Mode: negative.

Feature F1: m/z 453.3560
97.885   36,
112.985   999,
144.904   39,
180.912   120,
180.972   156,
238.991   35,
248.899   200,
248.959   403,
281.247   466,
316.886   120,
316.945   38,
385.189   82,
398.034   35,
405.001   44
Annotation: Composition C27H49O5-; not identified further. A better scan would help confirm this. Some main peaks are unassigned, so the spectrum may be mixed. The spectrum may be mixed. Retention 2.8 min. CE 35.

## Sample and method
Sample origin: Homo sapiens
MS platform: Obitrap ID-X Tribrid
Study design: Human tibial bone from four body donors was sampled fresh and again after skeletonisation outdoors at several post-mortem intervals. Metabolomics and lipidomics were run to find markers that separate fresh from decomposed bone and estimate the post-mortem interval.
Run details: method: HILIC, negative ESI, metabolomics; clinical group: deceased body donor; decomposition stage: Fresh; material: tibial bone; time: 2-10 days (fresh, pre-placement)
Study: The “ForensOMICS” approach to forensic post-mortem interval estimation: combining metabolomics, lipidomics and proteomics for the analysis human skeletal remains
